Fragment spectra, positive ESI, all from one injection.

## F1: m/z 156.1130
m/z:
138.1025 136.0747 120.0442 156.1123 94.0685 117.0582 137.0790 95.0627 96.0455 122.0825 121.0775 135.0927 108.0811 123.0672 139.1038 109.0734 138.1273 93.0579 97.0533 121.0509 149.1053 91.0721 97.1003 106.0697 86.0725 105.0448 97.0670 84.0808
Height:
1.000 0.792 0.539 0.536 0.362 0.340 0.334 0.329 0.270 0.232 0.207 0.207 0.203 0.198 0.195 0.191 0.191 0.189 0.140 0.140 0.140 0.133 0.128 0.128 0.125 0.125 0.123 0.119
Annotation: Tentative composition C7H14N3O+. Much of the strong signal is not assigned to this ion. RT = 0.7 min

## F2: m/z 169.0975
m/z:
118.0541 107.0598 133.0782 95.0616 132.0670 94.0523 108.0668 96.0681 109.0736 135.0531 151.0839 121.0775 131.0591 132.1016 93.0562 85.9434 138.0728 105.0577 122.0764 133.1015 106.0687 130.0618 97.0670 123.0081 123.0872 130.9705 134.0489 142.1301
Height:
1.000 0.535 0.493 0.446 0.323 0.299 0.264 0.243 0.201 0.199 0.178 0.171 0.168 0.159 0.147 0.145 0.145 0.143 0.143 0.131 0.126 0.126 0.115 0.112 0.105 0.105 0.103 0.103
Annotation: The ion is C8H13N2O2+. A better scan would help confirm this. RT = 1.7 min

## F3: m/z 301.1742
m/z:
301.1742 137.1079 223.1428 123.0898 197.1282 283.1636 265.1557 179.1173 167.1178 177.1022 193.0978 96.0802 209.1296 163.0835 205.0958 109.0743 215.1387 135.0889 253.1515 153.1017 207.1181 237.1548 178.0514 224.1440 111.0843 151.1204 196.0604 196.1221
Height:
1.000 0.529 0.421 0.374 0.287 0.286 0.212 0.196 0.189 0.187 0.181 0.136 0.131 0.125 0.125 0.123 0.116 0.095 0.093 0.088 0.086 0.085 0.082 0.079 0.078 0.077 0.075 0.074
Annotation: Losses from the precursor: H2O to 283.1636. Low-mass fragments fit 137.1079 C8H13N2+. RT = 1.8 min

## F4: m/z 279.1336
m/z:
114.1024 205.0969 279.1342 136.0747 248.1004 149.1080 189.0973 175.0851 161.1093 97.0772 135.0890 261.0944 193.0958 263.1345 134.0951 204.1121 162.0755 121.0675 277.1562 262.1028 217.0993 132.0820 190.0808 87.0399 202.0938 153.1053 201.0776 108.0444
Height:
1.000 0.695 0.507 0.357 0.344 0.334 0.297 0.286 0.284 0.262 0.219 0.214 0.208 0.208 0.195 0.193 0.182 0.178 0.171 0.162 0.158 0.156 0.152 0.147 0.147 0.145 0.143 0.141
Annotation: Low-mass fragments fit 97.0772 C5H9N2+. RT = 1.8 min

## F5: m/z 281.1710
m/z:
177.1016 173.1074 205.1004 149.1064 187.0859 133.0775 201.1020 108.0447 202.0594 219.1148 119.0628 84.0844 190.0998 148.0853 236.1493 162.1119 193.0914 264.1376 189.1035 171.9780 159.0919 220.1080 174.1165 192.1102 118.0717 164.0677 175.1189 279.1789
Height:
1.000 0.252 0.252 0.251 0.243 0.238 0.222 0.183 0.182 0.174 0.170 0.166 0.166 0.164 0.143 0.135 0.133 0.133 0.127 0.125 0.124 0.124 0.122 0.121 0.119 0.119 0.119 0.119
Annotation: Losses from the precursor: CH3NO to 236.1493. RT = 2.1 min

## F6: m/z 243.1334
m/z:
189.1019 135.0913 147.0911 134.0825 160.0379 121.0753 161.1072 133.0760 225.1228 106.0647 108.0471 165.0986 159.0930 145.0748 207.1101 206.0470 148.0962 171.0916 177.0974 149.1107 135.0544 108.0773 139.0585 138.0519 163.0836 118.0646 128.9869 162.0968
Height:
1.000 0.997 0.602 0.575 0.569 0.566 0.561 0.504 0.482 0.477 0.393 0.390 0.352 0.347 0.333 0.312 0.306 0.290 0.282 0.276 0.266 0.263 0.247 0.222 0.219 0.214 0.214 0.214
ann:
[C11H13N2O+ loss of 3 H2O] [C8H11N2+] [C9H11N2+ loss of C2H8O4] - - [C7H9N2+] [C10H13N2+ loss of CH6O4] [C8H9N2+] [C11H17N2O3+ loss of H2O] [C7H8N+] - - - [C9H9N2+ loss of C2H10O4] - - [C6H14NO3+ loss of C5H5NO] [C11H11N2+ loss of H8O4] - - - - - - - [C8H8N+] - -
Annotation: Ion C11H19N2O4+, likely [M+H]+ of C11H18N2O4; structure open. RT = 2.1 min

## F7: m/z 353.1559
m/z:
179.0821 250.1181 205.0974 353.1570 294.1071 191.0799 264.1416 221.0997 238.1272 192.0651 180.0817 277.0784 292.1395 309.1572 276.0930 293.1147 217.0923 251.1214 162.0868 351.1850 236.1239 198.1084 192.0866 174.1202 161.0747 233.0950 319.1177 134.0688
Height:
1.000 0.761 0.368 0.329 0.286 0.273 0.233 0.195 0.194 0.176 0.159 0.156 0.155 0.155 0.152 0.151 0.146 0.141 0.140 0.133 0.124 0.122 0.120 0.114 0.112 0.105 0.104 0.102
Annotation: Unknown. RT = 2.3 min

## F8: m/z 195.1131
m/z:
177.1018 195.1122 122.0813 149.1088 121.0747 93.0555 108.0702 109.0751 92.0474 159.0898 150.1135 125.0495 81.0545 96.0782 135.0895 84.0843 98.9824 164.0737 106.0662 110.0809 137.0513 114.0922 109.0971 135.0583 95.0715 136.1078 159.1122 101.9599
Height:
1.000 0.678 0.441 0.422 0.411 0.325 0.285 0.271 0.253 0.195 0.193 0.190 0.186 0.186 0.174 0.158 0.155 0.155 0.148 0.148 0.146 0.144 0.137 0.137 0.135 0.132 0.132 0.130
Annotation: Ion C10H15N2O2+, likely [M+H]+ of C10H14N2O2; structure open. Much of the strong signal is not assigned to this ion. RT = 2.9 min

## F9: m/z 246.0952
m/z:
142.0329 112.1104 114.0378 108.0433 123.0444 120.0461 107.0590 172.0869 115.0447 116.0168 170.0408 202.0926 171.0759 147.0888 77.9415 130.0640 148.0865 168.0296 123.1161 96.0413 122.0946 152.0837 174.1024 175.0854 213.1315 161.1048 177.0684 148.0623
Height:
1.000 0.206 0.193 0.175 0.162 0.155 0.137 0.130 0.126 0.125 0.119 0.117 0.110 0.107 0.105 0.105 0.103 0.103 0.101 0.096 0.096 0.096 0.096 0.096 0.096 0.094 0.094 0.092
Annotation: Ranked ion formulas (unconfirmed): C14H16NOS+ (46% of fragment height). The first would be C14H15NOS as [M+H]+. If C14H16NOS+: fragment formulas: 177.0684 C14H9+, 142.0329 C6H8NOS+, 130.0640 C9H8N+, 116.0168 C4H6NOS+, 114.0378 C5H8NS+, 108.0433 C6H6NO+. RT = 3.2 min

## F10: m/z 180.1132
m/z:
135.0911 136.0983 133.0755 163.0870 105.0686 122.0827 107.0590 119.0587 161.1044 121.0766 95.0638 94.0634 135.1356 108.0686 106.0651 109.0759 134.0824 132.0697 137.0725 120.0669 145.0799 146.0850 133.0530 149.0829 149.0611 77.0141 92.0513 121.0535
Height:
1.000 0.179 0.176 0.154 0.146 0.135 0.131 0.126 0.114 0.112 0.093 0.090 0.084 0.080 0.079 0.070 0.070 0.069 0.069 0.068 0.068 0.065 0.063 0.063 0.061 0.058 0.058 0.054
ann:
[C8H11N2+ loss of CH3NO] [C8H12N2+•] [C8H9N2+ loss of CH5NO] [C9H11N2O+ loss of NH3] [C8H9+ loss of CH5N3O] [C7H10N2+•] - - - [C7H9N2+ loss of C2H5NO] - - - - [C7H8N+ loss of C2H6N2O] [C6H9N2+ loss of C3H5NO] - - - - - - - - - [C4HN2+] - -
Annotation: Ion C9H14N3O+, likely [M+H]+ of C9H13N3O; structure open. RT = 3.8 min

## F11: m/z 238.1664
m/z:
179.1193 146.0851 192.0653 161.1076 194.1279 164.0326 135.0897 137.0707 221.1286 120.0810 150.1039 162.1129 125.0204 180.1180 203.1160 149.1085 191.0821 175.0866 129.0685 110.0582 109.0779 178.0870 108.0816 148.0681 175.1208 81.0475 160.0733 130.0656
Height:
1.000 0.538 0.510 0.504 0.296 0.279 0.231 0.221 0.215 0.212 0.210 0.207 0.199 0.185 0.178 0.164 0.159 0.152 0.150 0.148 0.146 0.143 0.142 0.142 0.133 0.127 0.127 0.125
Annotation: Not annotated. RT = 3.8 min

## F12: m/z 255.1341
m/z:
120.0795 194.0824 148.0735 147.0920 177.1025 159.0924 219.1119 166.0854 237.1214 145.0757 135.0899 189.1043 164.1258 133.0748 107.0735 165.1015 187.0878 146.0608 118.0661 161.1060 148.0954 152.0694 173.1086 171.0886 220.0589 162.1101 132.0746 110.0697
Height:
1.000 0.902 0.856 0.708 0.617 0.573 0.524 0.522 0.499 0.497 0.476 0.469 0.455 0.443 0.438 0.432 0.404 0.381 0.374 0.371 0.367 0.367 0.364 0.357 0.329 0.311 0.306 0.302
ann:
[C8H10N+] [C10H12NO3+ loss of C2H7NO] - [C9H11N2+] [C10H13N2O+ loss of C2H6O3] [C10H11N2+ loss of C2H8O4] [C12H15N2O2+ loss of 2 H2O] [C9H12NO2+ loss of C3H7NO2] [C12H17N2O3+ loss of H2O] [C9H9N2+] - - - [C8H9N2+] [C7H9N+•] [C9H13N2O+ loss of C3H6O3] [C11H11N2O+ loss of CH8O3] [C9H8NO+] [C8H8N+] [C10H13N2+ loss of C2H6O4] - [C8H10NO2+] - - - - - -
Annotation: Tentative composition C12H19N2O4+. RT = 3.9 min

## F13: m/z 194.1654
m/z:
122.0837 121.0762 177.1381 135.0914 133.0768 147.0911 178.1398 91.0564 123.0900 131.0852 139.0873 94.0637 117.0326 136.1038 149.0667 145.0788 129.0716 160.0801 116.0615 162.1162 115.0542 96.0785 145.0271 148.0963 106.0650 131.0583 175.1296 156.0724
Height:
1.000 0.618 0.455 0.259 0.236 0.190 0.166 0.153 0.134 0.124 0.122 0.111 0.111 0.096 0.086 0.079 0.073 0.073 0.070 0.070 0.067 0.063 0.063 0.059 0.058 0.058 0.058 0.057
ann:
[C7H10N2+•] [C7H9N2+ loss of C4H11N] [C11H17N2+ loss of NH3] [C8H11N2+ loss of C3H9N] - - - - - - - - - - - - - - - - - - - - [C7H8N+ loss of C4H12N2] - - -
Annotation: Ion C11H20N3+, likely [M+H]+ of C11H19N3; structure open. Class: Diazines. A better scan would help confirm this. RT = 3.9 min

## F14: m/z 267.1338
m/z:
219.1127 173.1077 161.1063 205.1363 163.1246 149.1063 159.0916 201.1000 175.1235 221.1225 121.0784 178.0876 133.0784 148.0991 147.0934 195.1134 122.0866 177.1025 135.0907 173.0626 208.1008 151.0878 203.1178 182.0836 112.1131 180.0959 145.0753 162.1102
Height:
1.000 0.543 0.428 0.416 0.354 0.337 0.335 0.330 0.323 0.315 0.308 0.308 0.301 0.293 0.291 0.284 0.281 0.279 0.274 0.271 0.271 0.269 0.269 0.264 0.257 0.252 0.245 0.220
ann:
[C12H15N2O2+ loss of CH4O2] [C11H13N2+ loss of C2H6O4] [C10H13N2+] - - [C9H13N2+] [C10H11N2+] - [C11H15N2+ loss of C2H4O4] - - - - [C9H12N2+•] - [C10H15N2O2+ loss of C3H4O2] - [C10H13N2O+ loss of C3H6O3] [C8H11N2+] - - - [C12H15N2O+ loss of CH2O2 + H2O] [C12H10N2+•] [C7H14N+] - [C9H9N2+] -
Annotation: Ion C13H19N2O4+, likely [M+H]+ of C13H18N2O4; structure open. A better scan would help confirm this. RT = 4.5 min

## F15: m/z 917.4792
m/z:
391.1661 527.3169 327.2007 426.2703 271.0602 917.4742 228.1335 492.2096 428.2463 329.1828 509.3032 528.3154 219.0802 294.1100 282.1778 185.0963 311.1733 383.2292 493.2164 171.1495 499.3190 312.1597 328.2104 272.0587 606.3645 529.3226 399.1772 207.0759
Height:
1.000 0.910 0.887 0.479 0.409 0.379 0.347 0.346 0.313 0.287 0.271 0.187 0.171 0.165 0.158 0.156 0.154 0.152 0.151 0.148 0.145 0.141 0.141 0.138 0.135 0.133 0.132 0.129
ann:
- - - - - [C39H69N10O13S+ (precursor)] - - - - - - - - - [C13H13O+] - - - [C9H19N2O+] - - - - - - - -
Annotation: Ion C39H69N10O13S+, likely [M+H]+ of C39H68N10O13S; structure open. A better scan would help confirm this. RT = 4.7 min.
Structure candidates for C39H68N10O13S [M+H]+, most likely first: 11% CSCCC(NC(=O)C(CO)NC(=O)C1CCCN1C(=O)C(NC(=O)C(NC(=O)C(CCC(N)=O)NC(=O)C(NC(=O)C(N)C(C)C)C(C)C)C(C)C)C(C)O)C(=O)NCC(=O)O (in silico) | 89% something else

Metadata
Organism or sample type: Solanum tuberosum
Acquired on: maXis Impact
Method: C18 reversed-phase, positive polarity, maXis Impact
Material: potato tuber
Treatment: Fries
Strain: Atlantic
Flesh color: White
Project: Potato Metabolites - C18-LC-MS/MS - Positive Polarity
Keywords: Potato metabolites
MassIVE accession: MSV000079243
